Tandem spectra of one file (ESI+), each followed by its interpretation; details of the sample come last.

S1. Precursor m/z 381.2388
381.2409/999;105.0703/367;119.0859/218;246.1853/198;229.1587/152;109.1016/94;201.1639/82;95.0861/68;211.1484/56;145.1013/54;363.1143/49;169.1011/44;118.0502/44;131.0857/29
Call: Tentative composition C20H33N2O5+. Another ion of the same compound would help confirm this. Confidence 0.65. Retention 0.7 min.
Peak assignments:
- 95.0861 = C7H11+
- 105.0703 = C8H9+
- 109.1016 = C8H13+
- 118.0502 = C4H8NO3+
- 119.0859 = C9H11+
- 131.0857 = C10H11+
- 169.1011 = C13H13+
- 201.1639 = C15H21+
- 229.1587 = C16H21O+
- 246.1853 = C16H24NO+
- 381.2409 = precursor

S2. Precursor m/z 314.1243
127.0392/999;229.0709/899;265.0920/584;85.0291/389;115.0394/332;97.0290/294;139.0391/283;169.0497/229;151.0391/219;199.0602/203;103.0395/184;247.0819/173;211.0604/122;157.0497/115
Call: By mass alone: 157.0497 C7H9O4+, 139.0391 C7H7O3+, 127.0392 C6H7O3+, 115.0394 C5H7O3+, 103.0395 C4H7O3+, 97.0290 C5H5O2+, 85.0291 C4H5O2+. Retention 1.0 min.

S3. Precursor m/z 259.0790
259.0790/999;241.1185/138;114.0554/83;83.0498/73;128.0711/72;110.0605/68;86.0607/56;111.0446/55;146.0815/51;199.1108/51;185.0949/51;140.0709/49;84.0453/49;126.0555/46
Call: Tentative composition C9H16NaO7+. Another ion of the same compound would help confirm this. Retention 1.2 min.

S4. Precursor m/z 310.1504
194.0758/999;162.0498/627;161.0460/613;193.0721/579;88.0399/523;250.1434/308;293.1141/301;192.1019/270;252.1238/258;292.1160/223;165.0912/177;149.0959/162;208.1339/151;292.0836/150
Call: By mass alone: 88.0399 C3H6NO2+. Retention 2.0 min.

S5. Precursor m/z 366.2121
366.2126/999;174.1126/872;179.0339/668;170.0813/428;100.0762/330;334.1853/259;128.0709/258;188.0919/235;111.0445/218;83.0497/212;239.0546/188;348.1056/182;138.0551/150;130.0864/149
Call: Likely formula C16H31NO8 ([M+H]+, ion C16H32NO8+). Likely class: Organooxygen compounds. Confidence 0.88. Retention 2.2 min.
Peak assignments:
- 83.0497 = C5H7O+
- 100.0762 = C5H10NO+
- 111.0445 = C6H7O2+
- 128.0709 = C6H10NO2+
- 130.0864 = C6H12NO2+
- 138.0551 = C7H8NO2+
- 170.0813 = C8H12NO3+
- 174.1126 = C8H16NO3+
- 179.0339 = C9H7O4+
- 188.0919 = C8H14NO4+
- 366.2126 = precursor

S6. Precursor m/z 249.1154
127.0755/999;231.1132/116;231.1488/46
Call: Ranked ion formulas (unconfirmed): C11H21O4S+ (55% of fragment height). Top candidate: [M+H]+ of C11H20O4S. By mass alone: 127.0755 C7H11O2+. Retention 2.6 min.

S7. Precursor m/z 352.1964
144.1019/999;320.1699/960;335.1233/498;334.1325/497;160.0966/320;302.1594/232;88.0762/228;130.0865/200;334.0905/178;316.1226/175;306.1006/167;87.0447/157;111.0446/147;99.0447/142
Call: Likely formula C15H29NO8 ([M+H]+, ion C15H30NO8+). Retention 2.6 min.

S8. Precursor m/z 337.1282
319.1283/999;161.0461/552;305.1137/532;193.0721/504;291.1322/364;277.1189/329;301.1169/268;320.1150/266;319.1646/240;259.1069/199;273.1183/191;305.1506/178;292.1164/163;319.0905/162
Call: Tentative composition C17H21O7+. The call may need more than this one scan. Retention 3.0 min.

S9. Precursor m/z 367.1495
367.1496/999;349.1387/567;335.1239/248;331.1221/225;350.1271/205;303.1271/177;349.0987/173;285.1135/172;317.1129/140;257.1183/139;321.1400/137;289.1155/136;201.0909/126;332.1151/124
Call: The ion is C17H23N2O7+. A better scan would help confirm this. Retention 3.0 min.

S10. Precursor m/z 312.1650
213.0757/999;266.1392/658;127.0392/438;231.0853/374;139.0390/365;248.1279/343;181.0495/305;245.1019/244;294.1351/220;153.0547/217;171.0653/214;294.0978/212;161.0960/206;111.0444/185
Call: Tentative composition C12H26NO8+. Confidence 0.64. Retention 3.1 min.
Peak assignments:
- 111.0444 = C6H7O2+
- 127.0392 = C6H7O3+
- 139.0390 = C7H7O3+
- 153.0547 = C8H9O3+
- 161.0960 = C11H13O+
- 171.0653 = C8H11O4+
- 181.0495 = C9H9O4+
- 213.0757 = C10H13O5+ (loss of C2H13NO3)
- 245.1019 = C11H17O6+ (loss of CH9NO2)

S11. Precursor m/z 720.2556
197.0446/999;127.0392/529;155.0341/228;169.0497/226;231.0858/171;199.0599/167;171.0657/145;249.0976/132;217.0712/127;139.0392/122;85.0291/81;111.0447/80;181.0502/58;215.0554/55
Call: Likely formula C27H42O21 ([M+NH4]+, ion C27H46NO21+). Confidence 0.87. Retention 3.2 min.
Peak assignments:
- 85.0291 = C4H5O2+
- 111.0447 = C6H7O2+
- 127.0392 = C6H7O3+
- 139.0392 = C7H7O3+
- 155.0341 = C7H7O4+
- 169.0497 = C8H9O4+
- 171.0657 = C8H11O4+
- 181.0502 = C9H9O4+
- 197.0446 = C9H9O5+
- 199.0599 = C9H11O5+
- 215.0554 = C9H11O6+
- 217.0712 = C9H13O6+
- 249.0976 = C10H17O7+

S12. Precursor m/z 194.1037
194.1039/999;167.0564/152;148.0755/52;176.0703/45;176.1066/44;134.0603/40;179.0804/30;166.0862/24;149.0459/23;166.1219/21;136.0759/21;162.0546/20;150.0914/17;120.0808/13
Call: Tentative composition C8H12N5O+. Retention 3.3 min.

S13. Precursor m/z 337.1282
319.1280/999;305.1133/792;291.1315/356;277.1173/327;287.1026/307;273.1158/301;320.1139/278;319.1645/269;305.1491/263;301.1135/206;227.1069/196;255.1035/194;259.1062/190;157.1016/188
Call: Tentative composition C17H21O7+. The call may need more than this one scan. Retention 3.4 min.

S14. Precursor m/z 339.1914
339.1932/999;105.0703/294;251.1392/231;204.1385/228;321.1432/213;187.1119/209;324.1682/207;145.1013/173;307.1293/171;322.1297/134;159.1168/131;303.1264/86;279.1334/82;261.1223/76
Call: Tentative composition C17H27N2O5+. Confidence 0.65. Retention 3.7 min.
Peak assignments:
- 105.0703 = C8H9+
- 159.1168 = C12H15+
- 187.1119 = C13H15O+
- 204.1385 = C13H18NO+
- 251.1392 = C13H19N2O3+ (loss of C4H8O2)
- 324.1682 = C16H24N2O5+•
- 339.1932 = precursor

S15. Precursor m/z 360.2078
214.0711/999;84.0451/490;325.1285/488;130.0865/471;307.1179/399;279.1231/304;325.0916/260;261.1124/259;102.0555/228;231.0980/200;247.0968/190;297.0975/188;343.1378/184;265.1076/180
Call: By mass alone: 130.0865 C6H12NO2+, 102.0555 C4H8NO2+, 84.0451 C4H6NO+. Possible markers: 84.0451 (glutamate or glutamine fragment). Retention 3.8 min.

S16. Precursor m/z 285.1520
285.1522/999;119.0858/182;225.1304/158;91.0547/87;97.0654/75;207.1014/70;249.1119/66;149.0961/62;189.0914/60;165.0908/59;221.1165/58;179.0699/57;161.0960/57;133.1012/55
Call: Tentative composition C15H25O3S+. A better scan would help confirm this. Confidence 0.83. Retention 4.0 min.
Peak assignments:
- 91.0547 = C7H7+
- 97.0654 = C6H9O+
- 119.0858 = C9H11+
- 133.1012 = C10H13+
- 149.0961 = C10H13O+
- 161.0960 = C11H13O+
- 165.0908 = C10H13O2+
- 179.0699 = C10H11O3+
- 189.0914 = C12H13O2+ (loss of C3H12OS)
- 207.1014 = C12H15O3+ (loss of C3H10S)
- 225.1304 = C13H21OS+ (loss of C2H4O2)
- 285.1522 = precursor

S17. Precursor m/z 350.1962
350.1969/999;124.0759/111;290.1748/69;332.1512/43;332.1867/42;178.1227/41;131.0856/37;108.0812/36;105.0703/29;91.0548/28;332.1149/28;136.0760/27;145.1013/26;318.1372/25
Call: Tentative composition C19H28NO5+. Confidence 0.87. Retention 4.2 min.
Peak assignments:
- 91.0548 = C7H7+
- 105.0703 = C8H9+
- 108.0812 = C7H10N+
- 124.0759 = C7H10NO+
- 131.0856 = C10H11+
- 136.0760 = C8H10NO+
- 178.1227 = C11H16NO+
- 332.1867 = C19H26NO4+ (loss of H2O)
- 350.1969 = precursor

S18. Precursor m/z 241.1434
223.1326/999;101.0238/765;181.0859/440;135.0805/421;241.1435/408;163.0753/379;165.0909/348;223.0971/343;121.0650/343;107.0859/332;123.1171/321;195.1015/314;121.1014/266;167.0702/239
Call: Precursor loses H2O to 223.1326, C2H6O to 195.1015. By mass alone: 135.0805 C9H11O+, 123.1171 C9H15+, 121.1014 C9H13+, 121.0650 C8H9O+, 107.0859 C8H11+, 101.0238 C4H5O3+. Retention 4.4 min.

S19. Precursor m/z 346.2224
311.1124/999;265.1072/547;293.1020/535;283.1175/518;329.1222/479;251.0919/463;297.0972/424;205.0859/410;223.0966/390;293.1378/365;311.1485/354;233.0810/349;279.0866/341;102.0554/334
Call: Probably not a sample metabolite as such: calcium adduct ion, CaC12H35N4O3Na+. Confidence 0.71. Retention 4.6 min.

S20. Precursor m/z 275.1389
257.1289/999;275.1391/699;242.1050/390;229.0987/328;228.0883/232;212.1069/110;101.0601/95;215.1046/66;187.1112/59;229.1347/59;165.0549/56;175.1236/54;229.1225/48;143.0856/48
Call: Likely formula C15H18N2O3 ([M+H]+, ion C15H19N2O3+). Confidence 0.73. Retention 4.8 min.
Peak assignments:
- 101.0601 = C5H9O2+
- 143.0856 = C11H11+
- 165.0549 = C9H9O3+
- 175.1236 = C11H15N2+
- 212.1069 = C14H14NO+ (loss of CH5NO2)
- 229.0987 = C13H13N2O2+ (loss of C2H6O)
- 229.1347 = C14H17N2O+ (loss of CH2O2)
- 242.1050 = C14H14N2O2+•
- 257.1289 = C15H17N2O2+ (loss of H2O)
- 275.1391 = precursor

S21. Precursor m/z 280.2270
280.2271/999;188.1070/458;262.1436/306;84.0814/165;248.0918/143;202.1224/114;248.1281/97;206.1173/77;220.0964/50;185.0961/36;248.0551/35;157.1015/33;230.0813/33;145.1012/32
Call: Tentative composition C17H30NO2+. The call may need more than this one scan. Retention 5.6 min.

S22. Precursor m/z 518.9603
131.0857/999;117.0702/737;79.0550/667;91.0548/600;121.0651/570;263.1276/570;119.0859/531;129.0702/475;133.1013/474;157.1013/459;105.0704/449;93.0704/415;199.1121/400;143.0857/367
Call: By mass alone: 157.1013 C12H13+, 143.0857 C11H11+, 133.1013 C10H13+, 131.0857 C10H11+, 129.0702 C10H9+, 121.0651 C8H9O+, 119.0859 C9H11+, 117.0702 C9H9+, 105.0704 C8H9+, 93.0704 C7H9+, 91.0548 C7H7+. Possible markers: 91.0548 (benzyl or tropylium). Retention 5.8 min.

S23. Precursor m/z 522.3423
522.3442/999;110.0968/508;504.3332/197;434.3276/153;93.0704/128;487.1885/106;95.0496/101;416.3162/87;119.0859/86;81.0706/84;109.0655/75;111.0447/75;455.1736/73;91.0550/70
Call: Tentative composition C29H48NO7+. A better scan would help confirm this. Confidence 0.77. Retention 7.0 min.
Peak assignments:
- 81.0706 = C6H9+
- 91.0550 = C7H7+
- 93.0704 = C7H9+
- 95.0496 = C6H7O+
- 109.0655 = C7H9O+
- 110.0968 = C7H12N+
- 111.0447 = C6H7O2+
- 119.0859 = C9H11+
- 416.3162 = C26H42NO3+
- 434.3276 = C26H44NO4+ (loss of C3H4O3)
- 504.3332 = C29H46NO6+ (loss of H2O)
- 522.3442 = precursor

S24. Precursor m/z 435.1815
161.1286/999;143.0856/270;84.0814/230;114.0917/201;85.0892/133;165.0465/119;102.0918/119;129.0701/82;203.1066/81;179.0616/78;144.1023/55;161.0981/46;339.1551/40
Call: By mass alone: 161.1286 C7H17N2O2+, 144.1023 C7H14NO2+, 143.0856 C11H11+, 129.0701 C10H9+, 114.0917 C6H12NO+, 102.0918 C5H12NO+, 84.0814 C5H10N+. Possible markers: 84.0814 (lysine or pipecolate immonium). Retention 7.1 min.

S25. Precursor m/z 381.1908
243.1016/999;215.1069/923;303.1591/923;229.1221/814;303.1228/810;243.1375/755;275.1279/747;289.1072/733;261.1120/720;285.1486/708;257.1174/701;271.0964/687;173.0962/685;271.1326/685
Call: Likely formula C20H28O7 ([M+H]+, ion C20H29O7+). Confidence 0.96. Retention 7.3 min.
Peak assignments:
- 215.1069 = C14H15O2+
- 229.1221 = C15H17O2+
- 261.1120 = C15H17O4+
- 275.1279 = C16H19O4+
- 285.1486 = C18H21O3+ (loss of C2H8O4)
- 303.1228 = C17H19O5+ (loss of C3H10O2)
- 303.1591 = C18H23O4+ (loss of C2H6O3)

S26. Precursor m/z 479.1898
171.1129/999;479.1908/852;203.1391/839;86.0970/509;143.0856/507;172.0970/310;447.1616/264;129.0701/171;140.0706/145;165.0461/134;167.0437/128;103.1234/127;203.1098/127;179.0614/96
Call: By mass alone: 172.0970 C8H14NO3+, 171.1129 C8H15N2O2+, 143.0856 C11H11+, 140.0706 C7H10NO2+, 129.0701 C10H9+, 103.1234 C5H15N2+, 86.0970 C5H12N+. Possible markers: 86.0970 (leucine or isoleucine immonium). Retention 7.4 min.

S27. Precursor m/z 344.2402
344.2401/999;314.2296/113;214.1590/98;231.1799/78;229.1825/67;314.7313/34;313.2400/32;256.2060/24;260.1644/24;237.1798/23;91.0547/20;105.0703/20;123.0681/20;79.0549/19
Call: Precursor loses CH2O to 314.2296. By mass alone: 105.0703 C8H9+, 91.0547 C7H7+, 79.0549 C6H7+. Possible markers: 91.0547 (benzyl or tropylium). Retention 7.4 min.

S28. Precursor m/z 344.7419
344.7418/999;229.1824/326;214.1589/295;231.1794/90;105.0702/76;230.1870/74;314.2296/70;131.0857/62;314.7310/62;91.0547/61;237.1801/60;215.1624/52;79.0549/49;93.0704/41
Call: By mass alone: 131.0857 C10H11+, 105.0702 C8H9+, 93.0704 C7H9+, 91.0547 C7H7+, 79.0549 C6H7+. Possible markers: 91.0547 (benzyl or tropylium). Retention 7.6 min.

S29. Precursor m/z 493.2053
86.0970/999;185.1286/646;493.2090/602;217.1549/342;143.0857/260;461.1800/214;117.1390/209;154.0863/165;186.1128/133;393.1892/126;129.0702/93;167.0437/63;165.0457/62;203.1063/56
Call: Ranked ion formulas (unconfirmed): C19H34N4O9P+ (94% of fragment height). Precursor loses CH4O to 461.1800. By mass alone: 154.0863 C8H12NO2+, 143.0857 C11H11+, 129.0702 C10H9+, 117.1390 C6H17N2+, 86.0970 C5H12N+. Possible markers: 86.0970 (leucine or isoleucine immonium). Retention 7.6 min.

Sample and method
Source given for the study: environmental samples
Mass spectrometer: Q Exactive
Preparation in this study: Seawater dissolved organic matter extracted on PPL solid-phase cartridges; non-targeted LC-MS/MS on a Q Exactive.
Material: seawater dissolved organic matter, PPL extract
Extract: PPL solid-phase extraction
Setting: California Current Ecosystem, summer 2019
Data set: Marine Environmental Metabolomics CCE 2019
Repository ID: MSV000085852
